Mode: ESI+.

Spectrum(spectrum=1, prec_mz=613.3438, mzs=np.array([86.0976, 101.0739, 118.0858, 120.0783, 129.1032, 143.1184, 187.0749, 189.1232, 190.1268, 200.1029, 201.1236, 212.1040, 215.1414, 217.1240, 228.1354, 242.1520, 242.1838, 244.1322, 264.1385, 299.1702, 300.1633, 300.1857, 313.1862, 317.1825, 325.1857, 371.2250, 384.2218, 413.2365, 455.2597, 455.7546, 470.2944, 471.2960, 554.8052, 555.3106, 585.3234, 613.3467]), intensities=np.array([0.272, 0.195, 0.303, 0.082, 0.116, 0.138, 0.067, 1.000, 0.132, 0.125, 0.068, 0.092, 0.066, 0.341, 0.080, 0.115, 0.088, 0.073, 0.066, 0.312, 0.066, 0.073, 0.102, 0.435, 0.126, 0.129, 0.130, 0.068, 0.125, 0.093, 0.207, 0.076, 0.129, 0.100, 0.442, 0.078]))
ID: Small ions: 143.1184 C7H15N2O+, 118.0858 C5H12NO2+. No formula scored well. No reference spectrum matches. RT 219 s.

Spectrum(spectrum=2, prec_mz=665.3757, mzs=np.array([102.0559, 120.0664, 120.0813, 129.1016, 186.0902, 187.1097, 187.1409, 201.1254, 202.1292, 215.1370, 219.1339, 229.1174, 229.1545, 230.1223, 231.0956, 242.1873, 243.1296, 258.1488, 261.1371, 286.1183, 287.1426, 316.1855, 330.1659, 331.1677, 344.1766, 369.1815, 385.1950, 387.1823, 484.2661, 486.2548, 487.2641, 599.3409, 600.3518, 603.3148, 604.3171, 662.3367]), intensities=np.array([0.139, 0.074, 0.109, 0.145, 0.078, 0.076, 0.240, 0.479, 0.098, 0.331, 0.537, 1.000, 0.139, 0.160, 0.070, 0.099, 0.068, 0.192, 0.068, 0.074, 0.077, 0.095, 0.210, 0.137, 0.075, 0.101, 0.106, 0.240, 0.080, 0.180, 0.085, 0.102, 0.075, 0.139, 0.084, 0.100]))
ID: Small ions: 102.0559 C4H8NO2+. No formula scored well. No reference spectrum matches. RT 222 s.

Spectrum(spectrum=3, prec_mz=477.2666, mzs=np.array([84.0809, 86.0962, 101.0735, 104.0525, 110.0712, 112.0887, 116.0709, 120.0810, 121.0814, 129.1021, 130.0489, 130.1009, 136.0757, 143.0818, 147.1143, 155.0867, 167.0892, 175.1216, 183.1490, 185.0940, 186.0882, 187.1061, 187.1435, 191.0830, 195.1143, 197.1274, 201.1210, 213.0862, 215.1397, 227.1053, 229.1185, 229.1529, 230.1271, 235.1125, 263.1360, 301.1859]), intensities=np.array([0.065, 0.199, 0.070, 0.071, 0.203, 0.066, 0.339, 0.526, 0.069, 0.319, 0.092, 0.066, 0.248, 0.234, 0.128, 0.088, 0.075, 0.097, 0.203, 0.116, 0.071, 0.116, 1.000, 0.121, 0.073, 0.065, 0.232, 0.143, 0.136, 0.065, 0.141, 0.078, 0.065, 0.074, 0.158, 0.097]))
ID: Small ions: 116.0709 C5H10NO2+, 86.0962 C5H12N+, 84.0809 C5H10N+. Often a marker: 86.0962 (leucine or isoleucine immonium); isomers are possible. No formula scored well. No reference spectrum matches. RT 227 s.

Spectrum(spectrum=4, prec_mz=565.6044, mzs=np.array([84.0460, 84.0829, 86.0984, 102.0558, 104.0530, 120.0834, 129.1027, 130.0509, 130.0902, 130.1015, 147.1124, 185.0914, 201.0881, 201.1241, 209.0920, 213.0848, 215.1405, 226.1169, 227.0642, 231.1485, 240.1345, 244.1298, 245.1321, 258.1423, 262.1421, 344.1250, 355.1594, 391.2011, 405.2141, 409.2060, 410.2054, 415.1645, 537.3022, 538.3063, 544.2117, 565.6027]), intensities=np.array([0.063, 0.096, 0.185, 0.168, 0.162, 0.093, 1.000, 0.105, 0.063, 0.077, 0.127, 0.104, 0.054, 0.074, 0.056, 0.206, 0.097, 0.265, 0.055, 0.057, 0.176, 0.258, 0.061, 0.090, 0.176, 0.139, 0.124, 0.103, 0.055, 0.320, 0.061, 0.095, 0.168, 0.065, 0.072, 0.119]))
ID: Small ions: 147.1124 C6H15N2O2+, 102.0558 C4H8NO2+. No formula scored well. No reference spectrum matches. RT 219 s.

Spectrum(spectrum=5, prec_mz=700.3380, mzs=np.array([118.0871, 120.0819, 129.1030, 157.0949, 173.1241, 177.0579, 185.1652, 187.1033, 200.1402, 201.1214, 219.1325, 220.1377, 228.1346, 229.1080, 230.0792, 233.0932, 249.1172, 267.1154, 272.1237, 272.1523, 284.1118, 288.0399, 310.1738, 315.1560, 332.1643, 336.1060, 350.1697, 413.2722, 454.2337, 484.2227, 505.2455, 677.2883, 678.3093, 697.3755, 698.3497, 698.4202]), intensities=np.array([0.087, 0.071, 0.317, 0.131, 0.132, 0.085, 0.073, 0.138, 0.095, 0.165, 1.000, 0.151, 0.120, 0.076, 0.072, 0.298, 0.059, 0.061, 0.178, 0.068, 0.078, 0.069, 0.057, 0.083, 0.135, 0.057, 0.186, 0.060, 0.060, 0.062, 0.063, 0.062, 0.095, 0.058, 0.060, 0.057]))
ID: Small ions: 118.0871 C5H12NO2+. No formula scored well. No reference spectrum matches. RT 232 s.

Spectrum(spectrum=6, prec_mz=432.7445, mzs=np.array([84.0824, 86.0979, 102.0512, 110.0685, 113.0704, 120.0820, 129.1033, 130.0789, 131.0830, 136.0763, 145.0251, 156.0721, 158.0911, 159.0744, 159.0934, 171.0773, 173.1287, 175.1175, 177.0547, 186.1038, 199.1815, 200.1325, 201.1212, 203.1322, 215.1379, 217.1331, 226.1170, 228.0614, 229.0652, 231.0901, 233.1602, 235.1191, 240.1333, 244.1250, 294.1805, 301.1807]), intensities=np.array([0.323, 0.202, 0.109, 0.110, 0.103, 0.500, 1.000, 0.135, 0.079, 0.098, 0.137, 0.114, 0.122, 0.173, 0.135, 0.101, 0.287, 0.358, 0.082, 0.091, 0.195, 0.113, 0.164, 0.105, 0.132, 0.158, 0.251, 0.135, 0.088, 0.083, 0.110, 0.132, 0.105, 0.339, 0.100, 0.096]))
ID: Small ions: 136.0763 C8H10NO+, 113.0704 C5H9N2O+. No formula scored well. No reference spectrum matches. RT 232 s.

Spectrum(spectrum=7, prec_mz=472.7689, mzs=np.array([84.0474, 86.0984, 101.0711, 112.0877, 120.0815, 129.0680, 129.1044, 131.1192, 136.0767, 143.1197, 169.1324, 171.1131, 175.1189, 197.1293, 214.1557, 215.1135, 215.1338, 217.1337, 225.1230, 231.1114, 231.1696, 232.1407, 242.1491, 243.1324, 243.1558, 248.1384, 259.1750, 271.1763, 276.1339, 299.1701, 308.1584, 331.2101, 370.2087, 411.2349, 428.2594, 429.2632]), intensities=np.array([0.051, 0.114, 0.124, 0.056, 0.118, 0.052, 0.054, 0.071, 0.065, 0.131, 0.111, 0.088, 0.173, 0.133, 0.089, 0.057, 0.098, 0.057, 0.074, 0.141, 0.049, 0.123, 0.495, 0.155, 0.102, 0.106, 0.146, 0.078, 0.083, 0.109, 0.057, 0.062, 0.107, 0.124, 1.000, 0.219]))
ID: Small ions: 136.0767 C8H10NO+, 101.0711 C4H9N2O+. No formula scored well. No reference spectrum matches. RT 220 s.

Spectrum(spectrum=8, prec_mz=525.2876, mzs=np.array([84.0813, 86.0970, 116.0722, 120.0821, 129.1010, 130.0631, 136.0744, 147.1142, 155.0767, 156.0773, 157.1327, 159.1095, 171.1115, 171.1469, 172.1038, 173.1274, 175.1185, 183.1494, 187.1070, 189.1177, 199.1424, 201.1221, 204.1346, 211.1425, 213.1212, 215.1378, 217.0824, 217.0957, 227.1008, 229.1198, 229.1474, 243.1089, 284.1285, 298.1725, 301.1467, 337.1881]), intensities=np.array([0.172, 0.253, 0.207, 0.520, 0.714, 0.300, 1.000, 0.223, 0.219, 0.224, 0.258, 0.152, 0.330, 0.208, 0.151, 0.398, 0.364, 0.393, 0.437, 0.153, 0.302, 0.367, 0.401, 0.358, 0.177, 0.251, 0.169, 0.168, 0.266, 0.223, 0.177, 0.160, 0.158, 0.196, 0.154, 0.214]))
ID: Small ions: 86.0970 C5H12N+, 84.0813 C5H10N+. Often a marker: 86.0970 (leucine or isoleucine immonium), 84.0813 (lysine or pipecolate immonium); isomers are possible. No formula scored well. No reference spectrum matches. RT 226 s.

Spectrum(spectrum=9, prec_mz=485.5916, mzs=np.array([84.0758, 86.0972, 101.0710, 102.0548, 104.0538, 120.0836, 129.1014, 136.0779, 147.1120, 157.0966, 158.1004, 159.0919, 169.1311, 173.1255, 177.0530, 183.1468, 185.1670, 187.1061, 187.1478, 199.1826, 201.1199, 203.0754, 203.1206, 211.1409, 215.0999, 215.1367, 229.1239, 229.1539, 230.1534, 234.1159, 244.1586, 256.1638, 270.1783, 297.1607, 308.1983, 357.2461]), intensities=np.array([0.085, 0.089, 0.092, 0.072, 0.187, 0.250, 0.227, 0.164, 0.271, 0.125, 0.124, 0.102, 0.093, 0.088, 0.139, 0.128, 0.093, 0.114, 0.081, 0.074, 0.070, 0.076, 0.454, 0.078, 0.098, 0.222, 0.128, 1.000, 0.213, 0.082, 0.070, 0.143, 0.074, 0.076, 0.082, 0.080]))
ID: Small ions: 159.0919 C10H11N2+, 147.1120 C6H15N2O2+, 102.0548 C4H8NO2+, 101.0710 C4H9N2O+, 86.0972 C5H12N+. No formula scored well. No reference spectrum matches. RT 219 s.

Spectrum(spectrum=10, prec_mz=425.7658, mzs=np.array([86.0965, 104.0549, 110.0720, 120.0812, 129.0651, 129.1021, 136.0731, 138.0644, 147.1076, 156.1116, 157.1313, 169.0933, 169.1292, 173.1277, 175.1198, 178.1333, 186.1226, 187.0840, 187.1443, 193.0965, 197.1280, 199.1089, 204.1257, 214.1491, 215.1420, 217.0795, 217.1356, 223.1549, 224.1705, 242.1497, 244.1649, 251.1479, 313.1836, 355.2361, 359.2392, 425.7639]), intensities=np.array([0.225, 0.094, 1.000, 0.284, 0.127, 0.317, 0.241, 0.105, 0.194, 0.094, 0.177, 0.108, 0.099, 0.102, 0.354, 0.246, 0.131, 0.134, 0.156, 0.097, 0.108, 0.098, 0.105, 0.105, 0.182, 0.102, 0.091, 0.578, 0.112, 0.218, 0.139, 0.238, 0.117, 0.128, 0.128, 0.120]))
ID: Small ions: 129.0651 C5H9N2O2+, 86.0965 C5H12N+. Often a marker: 86.0965 (leucine or isoleucine immonium); isomers are possible. No formula scored well. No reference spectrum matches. RT 221 s.

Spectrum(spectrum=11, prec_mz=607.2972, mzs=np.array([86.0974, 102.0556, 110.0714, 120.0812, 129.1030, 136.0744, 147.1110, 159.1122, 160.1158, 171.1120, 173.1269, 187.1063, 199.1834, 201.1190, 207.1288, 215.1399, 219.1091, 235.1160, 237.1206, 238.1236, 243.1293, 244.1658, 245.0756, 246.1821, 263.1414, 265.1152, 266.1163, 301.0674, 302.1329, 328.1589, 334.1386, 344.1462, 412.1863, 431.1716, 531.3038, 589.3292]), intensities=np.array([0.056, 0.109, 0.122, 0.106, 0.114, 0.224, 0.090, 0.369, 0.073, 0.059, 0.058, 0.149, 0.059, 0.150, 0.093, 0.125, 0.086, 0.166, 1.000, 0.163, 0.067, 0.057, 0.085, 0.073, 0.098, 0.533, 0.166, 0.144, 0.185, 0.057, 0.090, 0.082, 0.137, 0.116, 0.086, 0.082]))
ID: Small ions: 102.0556 C4H8NO2+, 86.0974 C5H12N+. No formula scored well. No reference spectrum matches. RT 232 s.

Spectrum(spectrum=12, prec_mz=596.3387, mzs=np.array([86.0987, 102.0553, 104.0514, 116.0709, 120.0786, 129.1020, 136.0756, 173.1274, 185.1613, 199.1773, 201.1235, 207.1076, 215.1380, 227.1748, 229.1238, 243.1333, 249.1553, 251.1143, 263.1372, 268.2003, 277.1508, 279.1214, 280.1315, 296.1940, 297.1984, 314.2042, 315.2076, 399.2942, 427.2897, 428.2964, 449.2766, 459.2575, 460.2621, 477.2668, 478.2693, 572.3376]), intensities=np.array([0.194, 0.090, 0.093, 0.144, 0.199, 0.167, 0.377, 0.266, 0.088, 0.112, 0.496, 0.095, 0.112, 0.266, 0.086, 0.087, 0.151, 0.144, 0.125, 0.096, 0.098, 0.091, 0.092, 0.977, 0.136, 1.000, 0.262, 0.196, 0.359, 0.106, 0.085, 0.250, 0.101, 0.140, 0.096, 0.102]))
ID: Small ions: 116.0709 C5H10NO2+, 102.0553 C4H8NO2+. No formula scored well. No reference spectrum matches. RT 229 s.

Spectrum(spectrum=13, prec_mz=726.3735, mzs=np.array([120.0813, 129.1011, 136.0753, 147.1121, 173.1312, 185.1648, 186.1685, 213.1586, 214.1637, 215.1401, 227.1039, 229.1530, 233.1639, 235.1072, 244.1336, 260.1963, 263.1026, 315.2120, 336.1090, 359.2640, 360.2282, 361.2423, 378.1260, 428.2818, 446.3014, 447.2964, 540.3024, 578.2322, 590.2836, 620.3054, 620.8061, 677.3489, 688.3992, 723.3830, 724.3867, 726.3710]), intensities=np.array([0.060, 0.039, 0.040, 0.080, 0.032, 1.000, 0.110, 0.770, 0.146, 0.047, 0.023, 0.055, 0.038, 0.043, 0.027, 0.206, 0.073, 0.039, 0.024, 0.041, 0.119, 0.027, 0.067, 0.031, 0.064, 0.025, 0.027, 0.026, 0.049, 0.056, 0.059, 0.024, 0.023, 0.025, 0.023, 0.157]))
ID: Small ions: 147.1121 C6H15N2O2+. No formula scored well. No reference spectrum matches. RT 217 s.

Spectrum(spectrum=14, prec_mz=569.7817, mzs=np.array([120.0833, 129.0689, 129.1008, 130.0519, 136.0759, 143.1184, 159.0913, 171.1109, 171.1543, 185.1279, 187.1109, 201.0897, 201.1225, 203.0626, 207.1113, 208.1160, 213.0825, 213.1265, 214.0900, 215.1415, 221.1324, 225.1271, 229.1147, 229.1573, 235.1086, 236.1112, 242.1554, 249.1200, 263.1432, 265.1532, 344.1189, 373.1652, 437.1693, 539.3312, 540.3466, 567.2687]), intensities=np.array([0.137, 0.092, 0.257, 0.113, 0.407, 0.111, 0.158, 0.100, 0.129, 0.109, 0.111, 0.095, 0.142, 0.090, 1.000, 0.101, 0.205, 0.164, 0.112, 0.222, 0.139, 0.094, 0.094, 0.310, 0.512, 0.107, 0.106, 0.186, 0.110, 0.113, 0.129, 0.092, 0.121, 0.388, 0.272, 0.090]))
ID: Small ions: 159.0913 C10H11N2+, 143.1184 C7H15N2O+, 136.0759 C8H10NO+. Often a marker: 159.0913 (tryptophan immonium), 136.0759 (tyrosine immonium); isomers are possible. No formula scored well. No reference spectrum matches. RT 218 s.

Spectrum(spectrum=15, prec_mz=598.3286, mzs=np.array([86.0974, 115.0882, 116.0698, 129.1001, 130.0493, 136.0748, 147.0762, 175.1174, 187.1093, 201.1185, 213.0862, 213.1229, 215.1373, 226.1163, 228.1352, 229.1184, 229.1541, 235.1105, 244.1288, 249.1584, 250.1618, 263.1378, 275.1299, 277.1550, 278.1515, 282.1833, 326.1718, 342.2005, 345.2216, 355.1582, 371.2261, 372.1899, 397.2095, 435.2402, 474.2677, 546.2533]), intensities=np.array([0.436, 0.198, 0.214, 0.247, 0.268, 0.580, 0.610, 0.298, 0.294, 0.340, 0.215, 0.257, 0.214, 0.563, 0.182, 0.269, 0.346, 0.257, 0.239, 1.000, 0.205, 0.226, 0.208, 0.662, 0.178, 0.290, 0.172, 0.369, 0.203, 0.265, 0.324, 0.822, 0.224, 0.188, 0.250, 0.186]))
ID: Small ions: 147.0762 C5H11N2O3+, 130.0493 C5H8NO3+, 116.0698 C5H10NO2+, 86.0974 C5H12N+. Often a marker: 86.0974 (leucine or isoleucine immonium); isomers are possible. No formula scored well. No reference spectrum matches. RT 219 s.

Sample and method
Source: Mus musculus
Mass spectrometer: maXis
Background: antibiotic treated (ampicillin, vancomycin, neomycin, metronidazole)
Health: healthy
Method: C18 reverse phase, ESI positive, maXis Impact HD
Material: caecum
Extract: methanol-water (7:3)
Treatment: gavage of Glycocholic acid
Project: Antibiotic Mice All Tissue
